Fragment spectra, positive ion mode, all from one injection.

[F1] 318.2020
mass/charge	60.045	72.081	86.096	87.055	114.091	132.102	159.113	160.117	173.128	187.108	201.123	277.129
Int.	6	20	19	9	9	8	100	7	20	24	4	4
assignment	C2H6NO+	C4H10N+	C5H12N+	C3H7N2O+	C6H12NO+	C6H14NO2+	C7H15N2O2+	-	C8H17N2O2+	C8H15N2O3+	-	-
Identity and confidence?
Tentatively Ser-Val-Leu, CC(C)CC(NC(=O)C(NC(=O)C(N)CO)C(C)C)C(=O)O or a related isomer (C14H27N3O5, [M+H]+). Class: Carboxylic acids and derivatives. Observed at 1.7 min.
Candidates for C14H27N3O5 [M+H]+, with the chance of each: Ser-Val-Ile, CCC(C)C(NC(=O)C(NC(=O)C(N)CO)C(C)C)C(=O)O (0.20) | Ser-Val-Leu, CC(C)CC(NC(=O)C(NC(=O)C(N)CO)C(C)C)C(=O)O (0.15) | Ser-Leu-Val, CC(C)CC(NC(=O)C(N)CO)C(=O)NC(C(=O)O)C(C)C (0.07) | something else (0.58)

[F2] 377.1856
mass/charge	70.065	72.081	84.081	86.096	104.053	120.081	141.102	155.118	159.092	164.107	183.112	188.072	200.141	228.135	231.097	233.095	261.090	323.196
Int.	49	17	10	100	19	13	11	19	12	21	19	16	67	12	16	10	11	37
assignment	C4H8N+	C4H10N+	C5H10N+	C5H12N+	C4H10NS+	-	C7H13N2O+	C8H15N2O+	C10H11N2+	C10H14NO+	C9H15N2O2+	-	-	C10H18N3O3+	C9H15N2O5+	C9H17N2O3S+	C10H17N2O4S+	-
Best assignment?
Tentatively Ile-Asn-Met, CCC(C)C(N)C(=O)NC(CC(N)=O)C(=O)NC(CCSC)C(=O)O or a related isomer (C15H28N4O5S, [M+H]+). Class: Polypeptides. Observed at 1.7 min.

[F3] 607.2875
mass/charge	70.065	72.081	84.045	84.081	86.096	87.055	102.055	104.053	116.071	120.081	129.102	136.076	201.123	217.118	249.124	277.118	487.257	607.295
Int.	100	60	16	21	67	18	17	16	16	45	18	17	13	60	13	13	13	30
assignment	C4H8N+	C4H10N+	C4H6NO+	C5H10N+	C5H12N+	C3H7N2O+	C4H8NO2+	C4H10NS+	C5H10NO2+	-	-	C8H10NO+	C9H17N2O3+	-	-	-	-	precursor
Which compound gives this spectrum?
Best ion formula, uncertain: C26H44N6NaO7S+. This ion alone may not settle the call. Observed at 1.7 min.

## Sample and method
Sample origin: Mus musculus
Instrument: Q Exactive
Run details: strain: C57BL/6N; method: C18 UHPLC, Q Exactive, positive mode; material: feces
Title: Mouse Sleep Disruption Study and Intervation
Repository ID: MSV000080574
